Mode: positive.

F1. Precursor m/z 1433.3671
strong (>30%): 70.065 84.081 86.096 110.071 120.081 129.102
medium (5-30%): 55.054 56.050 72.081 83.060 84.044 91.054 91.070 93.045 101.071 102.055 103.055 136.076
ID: Low-mass fragments fit 136.076 C8H10NO+, 129.102 C6H13N2O+, 120.081 C8H10N+, 110.071 C5H8N3+, 103.055 C8H7+, 102.055 C4H8NO2+, 101.071 C4H9N2O+, 93.045 C5H5N2+, 91.054 C7H7+, 86.096 C5H12N+, 84.081 C5H10N+, 84.044 C4H6NO+, 83.060 C4H7N2+, 72.081 C4H10N+, 70.065 C4H8N+, 56.050 C3H6N+, 55.054 C4H7+. Possible markers: 120.081 (phenylalanine immonium), 110.071 (histidine immonium), 86.096 (leucine or isoleucine immonium). No confident formula. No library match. Elutes at 311 s.

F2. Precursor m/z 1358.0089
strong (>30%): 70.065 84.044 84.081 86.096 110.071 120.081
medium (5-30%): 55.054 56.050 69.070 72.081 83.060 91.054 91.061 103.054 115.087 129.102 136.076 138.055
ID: Low-mass fragments fit 138.055 C7H8NO2+, 136.076 C8H10NO+, 129.102 C6H13N2O+, 120.081 C8H10N+, 115.087 C5H11N2O+, 110.071 C5H8N3+, 103.054 C8H7+, 91.054 C7H7+, 86.096 C5H12N+, 84.081 C5H10N+, 84.044 C4H6NO+, 83.060 C4H7N2+, 72.081 C4H10N+, 70.065 C4H8N+, 69.070 C5H9+, 56.050 C3H6N+, 55.054 C4H7+. Possible markers: 136.076 (tyrosine immonium), 120.081 (phenylalanine immonium), 110.071 (histidine immonium). No confident formula. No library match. Elutes at 311 s.

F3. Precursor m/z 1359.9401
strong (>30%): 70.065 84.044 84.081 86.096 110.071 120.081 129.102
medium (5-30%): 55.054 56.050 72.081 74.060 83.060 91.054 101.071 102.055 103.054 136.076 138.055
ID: Low-mass fragments fit 138.055 C7H8NO2+, 136.076 C8H10NO+, 129.102 C6H13N2O+, 120.081 C8H10N+, 110.071 C5H8N3+, 103.054 C8H7+, 102.055 C4H8NO2+, 101.071 C4H9N2O+, 91.054 C7H7+, 86.096 C5H12N+, 84.081 C5H10N+, 84.044 C4H6NO+, 83.060 C4H7N2+, 74.060 C3H8NO+, 72.081 C4H10N+, 70.065 C4H8N+, 56.050 C3H6N+, 55.054 C4H7+. Possible markers: 136.076 (tyrosine immonium), 120.081 (phenylalanine immonium), 110.071 (histidine immonium). No confident formula. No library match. Elutes at 313 s.

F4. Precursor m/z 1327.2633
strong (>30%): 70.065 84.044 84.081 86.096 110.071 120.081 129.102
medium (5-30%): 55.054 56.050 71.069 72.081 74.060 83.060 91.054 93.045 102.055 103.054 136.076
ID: Low-mass fragments fit 136.076 C8H10NO+, 129.102 C6H13N2O+, 120.081 C8H10N+, 110.071 C5H8N3+, 103.054 C8H7+, 102.055 C4H8NO2+, 93.045 C5H5N2+, 91.054 C7H7+, 86.096 C5H12N+, 84.081 C5H10N+, 84.044 C4H6NO+, 83.060 C4H7N2+, 74.060 C3H8NO+, 72.081 C4H10N+, 70.065 C4H8N+, 56.050 C3H6N+, 55.054 C4H7+. Possible markers: 136.076 (tyrosine immonium), 120.081 (phenylalanine immonium), 110.071 (histidine immonium). No confident formula. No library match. Elutes at 312 s.

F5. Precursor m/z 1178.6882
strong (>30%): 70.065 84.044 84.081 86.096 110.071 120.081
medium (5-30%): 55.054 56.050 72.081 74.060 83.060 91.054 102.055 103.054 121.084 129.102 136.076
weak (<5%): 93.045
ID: Low-mass fragments fit 136.076 C8H10NO+, 129.102 C6H13N2O+, 120.081 C8H10N+, 110.071 C5H8N3+, 103.054 C8H7+, 102.055 C4H8NO2+, 91.054 C7H7+, 86.096 C5H12N+, 84.081 C5H10N+, 84.044 C4H6NO+, 83.060 C4H7N2+, 74.060 C3H8NO+, 72.081 C4H10N+, 70.065 C4H8N+, 56.050 C3H6N+, 55.054 C4H7+. Possible markers: 120.081 (phenylalanine immonium), 110.071 (histidine immonium), 86.096 (leucine or isoleucine immonium). No confident formula. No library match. Elutes at 308 s.

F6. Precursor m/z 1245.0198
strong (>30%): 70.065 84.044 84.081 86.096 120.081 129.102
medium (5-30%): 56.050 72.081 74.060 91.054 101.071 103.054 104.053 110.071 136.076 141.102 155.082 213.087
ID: Low-mass fragments fit 155.082 C7H11N2O2+, 141.102 C7H13N2O+, 136.076 C8H10NO+, 129.102 C6H13N2O+, 120.081 C8H10N+, 110.071 C5H8N3+, 103.054 C8H7+, 101.071 C4H9N2O+, 91.054 C7H7+, 86.096 C5H12N+, 84.081 C5H10N+, 84.044 C4H6NO+, 74.060 C3H8NO+, 72.081 C4H10N+, 70.065 C4H8N+, 56.050 C3H6N+. Possible markers: 136.076 (tyrosine immonium), 120.081 (phenylalanine immonium), 110.071 (histidine immonium). No confident formula. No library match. Elutes at 312 s.

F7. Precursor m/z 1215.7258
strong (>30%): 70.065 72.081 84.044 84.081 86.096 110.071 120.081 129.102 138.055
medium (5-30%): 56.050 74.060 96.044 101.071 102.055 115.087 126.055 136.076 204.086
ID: Low-mass fragments fit 138.055 C7H8NO2+, 136.076 C8H10NO+, 129.102 C6H13N2O+, 126.055 C6H8NO2+, 120.081 C8H10N+, 115.087 C5H11N2O+, 110.071 C5H8N3+, 102.055 C4H8NO2+, 101.071 C4H9N2O+, 96.044 C5H6NO+, 86.096 C5H12N+, 84.081 C5H10N+, 84.044 C4H6NO+, 74.060 C3H8NO+, 72.081 C4H10N+, 70.065 C4H8N+, 56.050 C3H6N+. Possible markers: 136.076 (tyrosine immonium), 120.081 (phenylalanine immonium), 110.071 (histidine immonium). No confident formula. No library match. Elutes at 315 s.

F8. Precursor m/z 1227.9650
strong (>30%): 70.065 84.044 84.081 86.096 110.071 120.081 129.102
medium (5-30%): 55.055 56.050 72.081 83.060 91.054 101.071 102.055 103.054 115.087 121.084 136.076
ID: Low-mass fragments fit 136.076 C8H10NO+, 129.102 C6H13N2O+, 120.081 C8H10N+, 115.087 C5H11N2O+, 110.071 C5H8N3+, 103.054 C8H7+, 102.055 C4H8NO2+, 101.071 C4H9N2O+, 91.054 C7H7+, 86.096 C5H12N+, 84.081 C5H10N+, 84.044 C4H6NO+, 83.060 C4H7N2+, 72.081 C4H10N+, 70.065 C4H8N+, 56.050 C3H6N+, 55.055 C4H7+. Possible markers: 136.076 (tyrosine immonium), 120.081 (phenylalanine immonium), 110.071 (histidine immonium). No confident formula. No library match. Elutes at 307 s.

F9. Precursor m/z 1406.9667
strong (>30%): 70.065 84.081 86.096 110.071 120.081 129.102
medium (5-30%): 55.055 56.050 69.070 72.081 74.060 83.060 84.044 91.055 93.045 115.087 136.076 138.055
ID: Low-mass fragments fit 138.055 C7H8NO2+, 136.076 C8H10NO+, 129.102 C6H13N2O+, 120.081 C8H10N+, 115.087 C5H11N2O+, 110.071 C5H8N3+, 93.045 C5H5N2+, 91.055 C7H7+, 86.096 C5H12N+, 84.081 C5H10N+, 84.044 C4H6NO+, 83.060 C4H7N2+, 74.060 C3H8NO+, 72.081 C4H10N+, 70.065 C4H8N+, 69.070 C5H9+, 56.050 C3H6N+, 55.055 C4H7+. Possible markers: 136.076 (tyrosine immonium), 120.081 (phenylalanine immonium), 110.071 (histidine immonium). No confident formula. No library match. Elutes at 309 s.

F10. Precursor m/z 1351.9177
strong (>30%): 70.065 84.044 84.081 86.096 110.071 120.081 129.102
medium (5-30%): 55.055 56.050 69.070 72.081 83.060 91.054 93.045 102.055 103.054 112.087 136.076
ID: Low-mass fragments fit 136.076 C8H10NO+, 129.102 C6H13N2O+, 120.081 C8H10N+, 112.087 C5H10N3+, 110.071 C5H8N3+, 103.054 C8H7+, 102.055 C4H8NO2+, 93.045 C5H5N2+, 91.054 C7H7+, 86.096 C5H12N+, 84.081 C5H10N+, 84.044 C4H6NO+, 83.060 C4H7N2+, 72.081 C4H10N+, 70.065 C4H8N+, 69.070 C5H9+, 56.050 C3H6N+, 55.055 C4H7+. Possible markers: 136.076 (tyrosine immonium), 120.081 (phenylalanine immonium), 110.071 (histidine immonium). No confident formula. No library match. Elutes at 312 s.

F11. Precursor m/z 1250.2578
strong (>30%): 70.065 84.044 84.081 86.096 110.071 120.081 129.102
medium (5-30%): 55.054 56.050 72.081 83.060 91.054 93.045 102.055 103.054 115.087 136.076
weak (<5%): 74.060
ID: Low-mass fragments fit 136.076 C8H10NO+, 129.102 C6H13N2O+, 120.081 C8H10N+, 115.087 C5H11N2O+, 110.071 C5H8N3+, 103.054 C8H7+, 102.055 C4H8NO2+, 93.045 C5H5N2+, 91.054 C7H7+, 86.096 C5H12N+, 84.081 C5H10N+, 84.044 C4H6NO+, 83.060 C4H7N2+, 72.081 C4H10N+, 70.065 C4H8N+, 56.050 C3H6N+, 55.054 C4H7+. Possible markers: 136.076 (tyrosine immonium), 120.081 (phenylalanine immonium), 110.071 (histidine immonium). No confident formula. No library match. Elutes at 308 s.

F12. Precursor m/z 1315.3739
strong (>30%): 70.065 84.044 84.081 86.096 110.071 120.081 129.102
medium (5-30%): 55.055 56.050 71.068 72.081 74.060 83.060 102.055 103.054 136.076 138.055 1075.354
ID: Low-mass fragments fit 138.055 C7H8NO2+, 136.076 C8H10NO+, 129.102 C6H13N2O+, 120.081 C8H10N+, 110.071 C5H8N3+, 103.054 C8H7+, 102.055 C4H8NO2+, 86.096 C5H12N+, 84.081 C5H10N+, 84.044 C4H6NO+, 83.060 C4H7N2+, 74.060 C3H8NO+, 72.081 C4H10N+, 70.065 C4H8N+, 56.050 C3H6N+, 55.055 C4H7+. Possible markers: 136.076 (tyrosine immonium), 120.081 (phenylalanine immonium), 110.071 (histidine immonium). No confident formula. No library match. Elutes at 305 s.

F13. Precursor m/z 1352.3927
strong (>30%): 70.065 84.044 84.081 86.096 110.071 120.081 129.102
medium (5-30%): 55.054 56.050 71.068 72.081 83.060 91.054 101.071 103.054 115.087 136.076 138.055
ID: Low-mass fragments fit 138.055 C7H8NO2+, 136.076 C8H10NO+, 129.102 C6H13N2O+, 120.081 C8H10N+, 115.087 C5H11N2O+, 110.071 C5H8N3+, 103.054 C8H7+, 101.071 C4H9N2O+, 91.054 C7H7+, 86.096 C5H12N+, 84.081 C5H10N+, 84.044 C4H6NO+, 83.060 C4H7N2+, 72.081 C4H10N+, 70.065 C4H8N+, 56.050 C3H6N+, 55.054 C4H7+. Possible markers: 120.081 (phenylalanine immonium), 110.071 (histidine immonium), 86.096 (leucine or isoleucine immonium). No confident formula. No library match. Elutes at 315 s.

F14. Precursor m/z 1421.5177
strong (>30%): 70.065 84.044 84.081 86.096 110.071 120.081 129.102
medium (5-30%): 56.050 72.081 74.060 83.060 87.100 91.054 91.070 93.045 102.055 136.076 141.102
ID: Low-mass fragments fit 141.102 C7H13N2O+, 136.076 C8H10NO+, 129.102 C6H13N2O+, 120.081 C8H10N+, 110.071 C5H8N3+, 102.055 C4H8NO2+, 93.045 C5H5N2+, 91.054 C7H7+, 86.096 C5H12N+, 84.081 C5H10N+, 84.044 C4H6NO+, 83.060 C4H7N2+, 74.060 C3H8NO+, 72.081 C4H10N+, 70.065 C4H8N+, 56.050 C3H6N+. Possible markers: 136.076 (tyrosine immonium), 120.081 (phenylalanine immonium), 110.071 (histidine immonium). No confident formula. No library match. Elutes at 305 s.

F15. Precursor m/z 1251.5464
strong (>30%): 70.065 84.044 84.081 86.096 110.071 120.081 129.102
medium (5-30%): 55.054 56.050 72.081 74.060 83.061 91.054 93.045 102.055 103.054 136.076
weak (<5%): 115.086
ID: Low-mass fragments fit 136.076 C8H10NO+, 129.102 C6H13N2O+, 120.081 C8H10N+, 110.071 C5H8N3+, 103.054 C8H7+, 102.055 C4H8NO2+, 93.045 C5H5N2+, 91.054 C7H7+, 86.096 C5H12N+, 84.081 C5H10N+, 84.044 C4H6NO+, 83.061 C4H7N2+, 74.060 C3H8NO+, 72.081 C4H10N+, 70.065 C4H8N+, 56.050 C3H6N+, 55.054 C4H7+. Possible markers: 136.076 (tyrosine immonium), 120.081 (phenylalanine immonium), 110.071 (histidine immonium). No confident formula. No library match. Elutes at 305 s.

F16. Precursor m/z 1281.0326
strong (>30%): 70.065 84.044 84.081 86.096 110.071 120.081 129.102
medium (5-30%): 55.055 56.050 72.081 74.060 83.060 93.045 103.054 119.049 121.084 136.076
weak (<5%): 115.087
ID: Low-mass fragments fit 136.076 C8H10NO+, 129.102 C6H13N2O+, 120.081 C8H10N+, 110.071 C5H8N3+, 103.054 C8H7+, 93.045 C5H5N2+, 86.096 C5H12N+, 84.081 C5H10N+, 84.044 C4H6NO+, 83.060 C4H7N2+, 74.060 C3H8NO+, 72.081 C4H10N+, 70.065 C4H8N+, 56.050 C3H6N+, 55.055 C4H7+. Possible markers: 120.081 (phenylalanine immonium), 110.071 (histidine immonium), 86.096 (leucine or isoleucine immonium). No confident formula. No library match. Elutes at 306 s.

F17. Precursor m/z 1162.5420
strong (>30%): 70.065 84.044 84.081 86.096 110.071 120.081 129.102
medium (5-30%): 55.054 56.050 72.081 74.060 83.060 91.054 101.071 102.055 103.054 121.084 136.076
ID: Low-mass fragments fit 136.076 C8H10NO+, 129.102 C6H13N2O+, 120.081 C8H10N+, 110.071 C5H8N3+, 103.054 C8H7+, 102.055 C4H8NO2+, 101.071 C4H9N2O+, 91.054 C7H7+, 86.096 C5H12N+, 84.081 C5H10N+, 84.044 C4H6NO+, 83.060 C4H7N2+, 74.060 C3H8NO+, 72.081 C4H10N+, 70.065 C4H8N+, 56.050 C3H6N+, 55.054 C4H7+. Possible markers: 136.076 (tyrosine immonium), 120.081 (phenylalanine immonium), 110.071 (histidine immonium). No confident formula. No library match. Elutes at 305 s.

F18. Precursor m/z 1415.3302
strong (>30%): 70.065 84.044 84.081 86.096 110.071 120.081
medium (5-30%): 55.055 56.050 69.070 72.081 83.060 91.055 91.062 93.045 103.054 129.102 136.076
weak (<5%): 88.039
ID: Low-mass fragments fit 136.076 C8H10NO+, 129.102 C6H13N2O+, 120.081 C8H10N+, 110.071 C5H8N3+, 103.054 C8H7+, 93.045 C5H5N2+, 91.055 C7H7+, 86.096 C5H12N+, 84.081 C5H10N+, 84.044 C4H6NO+, 83.060 C4H7N2+, 72.081 C4H10N+, 70.065 C4H8N+, 69.070 C5H9+, 56.050 C3H6N+, 55.055 C4H7+. Possible markers: 136.076 (tyrosine immonium), 120.081 (phenylalanine immonium), 110.071 (histidine immonium). No confident formula. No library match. Elutes at 306 s.

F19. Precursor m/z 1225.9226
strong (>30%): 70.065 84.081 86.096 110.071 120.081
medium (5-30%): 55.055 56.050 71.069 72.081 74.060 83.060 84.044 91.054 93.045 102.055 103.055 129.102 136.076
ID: Low-mass fragments fit 136.076 C8H10NO+, 129.102 C6H13N2O+, 120.081 C8H10N+, 110.071 C5H8N3+, 103.055 C8H7+, 102.055 C4H8NO2+, 93.045 C5H5N2+, 91.054 C7H7+, 86.096 C5H12N+, 84.081 C5H10N+, 84.044 C4H6NO+, 83.060 C4H7N2+, 74.060 C3H8NO+, 72.081 C4H10N+, 70.065 C4H8N+, 56.050 C3H6N+, 55.055 C4H7+. Possible markers: 120.081 (phenylalanine immonium), 110.071 (histidine immonium), 86.096 (leucine or isoleucine immonium). No confident formula. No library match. Elutes at 307 s.

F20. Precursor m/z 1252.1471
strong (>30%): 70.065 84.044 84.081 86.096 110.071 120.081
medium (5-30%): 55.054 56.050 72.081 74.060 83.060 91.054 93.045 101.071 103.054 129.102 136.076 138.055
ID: Low-mass fragments fit 138.055 C7H8NO2+, 136.076 C8H10NO+, 129.102 C6H13N2O+, 120.081 C8H10N+, 110.071 C5H8N3+, 103.054 C8H7+, 101.071 C4H9N2O+, 93.045 C5H5N2+, 91.054 C7H7+, 86.096 C5H12N+, 84.081 C5H10N+, 84.044 C4H6NO+, 83.060 C4H7N2+, 74.060 C3H8NO+, 72.081 C4H10N+, 70.065 C4H8N+, 56.050 C3H6N+, 55.054 C4H7+. Possible markers: 136.076 (tyrosine immonium), 120.081 (phenylalanine immonium), 110.071 (histidine immonium). No confident formula. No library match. Elutes at 313 s.

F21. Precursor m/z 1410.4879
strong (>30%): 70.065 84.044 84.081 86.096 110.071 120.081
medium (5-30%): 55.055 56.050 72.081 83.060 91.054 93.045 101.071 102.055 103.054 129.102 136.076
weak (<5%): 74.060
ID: Low-mass fragments fit 136.076 C8H10NO+, 129.102 C6H13N2O+, 120.081 C8H10N+, 110.071 C5H8N3+, 103.054 C8H7+, 102.055 C4H8NO2+, 101.071 C4H9N2O+, 93.045 C5H5N2+, 91.054 C7H7+, 86.096 C5H12N+, 84.081 C5H10N+, 84.044 C4H6NO+, 83.060 C4H7N2+, 72.081 C4H10N+, 70.065 C4H8N+, 56.050 C3H6N+, 55.055 C4H7+. Possible markers: 120.081 (phenylalanine immonium), 110.071 (histidine immonium), 86.096 (leucine or isoleucine immonium). No confident formula. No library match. Elutes at 306 s.

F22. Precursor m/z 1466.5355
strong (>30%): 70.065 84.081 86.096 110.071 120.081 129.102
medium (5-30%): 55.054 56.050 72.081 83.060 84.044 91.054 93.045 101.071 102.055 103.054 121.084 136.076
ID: Low-mass fragments fit 136.076 C8H10NO+, 129.102 C6H13N2O+, 120.081 C8H10N+, 110.071 C5H8N3+, 103.054 C8H7+, 102.055 C4H8NO2+, 101.071 C4H9N2O+, 93.045 C5H5N2+, 91.054 C7H7+, 86.096 C5H12N+, 84.081 C5H10N+, 84.044 C4H6NO+, 83.060 C4H7N2+, 72.081 C4H10N+, 70.065 C4H8N+, 56.050 C3H6N+, 55.054 C4H7+. Possible markers: 120.081 (phenylalanine immonium), 110.071 (histidine immonium), 86.096 (leucine or isoleucine immonium). No confident formula. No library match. Elutes at 310 s.

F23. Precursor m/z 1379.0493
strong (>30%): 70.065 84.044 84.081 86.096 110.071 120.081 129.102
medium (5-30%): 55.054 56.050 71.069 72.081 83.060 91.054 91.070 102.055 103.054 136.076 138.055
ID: Low-mass fragments fit 138.055 C7H8NO2+, 136.076 C8H10NO+, 129.102 C6H13N2O+, 120.081 C8H10N+, 110.071 C5H8N3+, 103.054 C8H7+, 102.055 C4H8NO2+, 91.054 C7H7+, 86.096 C5H12N+, 84.081 C5H10N+, 84.044 C4H6NO+, 83.060 C4H7N2+, 72.081 C4H10N+, 70.065 C4H8N+, 56.050 C3H6N+, 55.054 C4H7+. Possible markers: 136.076 (tyrosine immonium), 120.081 (phenylalanine immonium), 110.071 (histidine immonium). No confident formula. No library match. Elutes at 316 s.

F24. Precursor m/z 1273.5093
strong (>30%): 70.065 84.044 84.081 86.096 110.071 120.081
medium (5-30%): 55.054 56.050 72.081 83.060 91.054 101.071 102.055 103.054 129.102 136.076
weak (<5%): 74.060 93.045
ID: Low-mass fragments fit 136.076 C8H10NO+, 129.102 C6H13N2O+, 120.081 C8H10N+, 110.071 C5H8N3+, 103.054 C8H7+, 102.055 C4H8NO2+, 101.071 C4H9N2O+, 91.054 C7H7+, 86.096 C5H12N+, 84.081 C5H10N+, 84.044 C4H6NO+, 83.060 C4H7N2+, 72.081 C4H10N+, 70.065 C4H8N+, 56.050 C3H6N+, 55.054 C4H7+. Possible markers: 120.081 (phenylalanine immonium), 110.071 (histidine immonium), 86.096 (leucine or isoleucine immonium). No confident formula. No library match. Elutes at 307 s.

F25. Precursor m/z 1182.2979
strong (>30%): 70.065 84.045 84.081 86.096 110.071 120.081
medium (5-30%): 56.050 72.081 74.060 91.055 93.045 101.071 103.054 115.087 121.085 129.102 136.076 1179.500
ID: Low-mass fragments fit 129.102 C6H13N2O+, 120.081 C8H10N+, 115.087 C5H11N2O+, 110.071 C5H8N3+, 103.054 C8H7+, 101.071 C4H9N2O+, 93.045 C5H5N2+, 91.055 C7H7+, 86.096 C5H12N+, 84.081 C5H10N+, 84.045 C4H6NO+, 74.060 C3H8NO+, 72.081 C4H10N+, 70.065 C4H8N+, 56.050 C3H6N+. Possible markers: 120.081 (phenylalanine immonium), 110.071 (histidine immonium), 86.096 (leucine or isoleucine immonium). No confident formula. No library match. Elutes at 307 s.

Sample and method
Organism: Mus musculus
Acquired on: Q Exactive
Material: blood serum
Extract: 70% methanol
Study: BAAT knockout mouse metabolome
MassIVE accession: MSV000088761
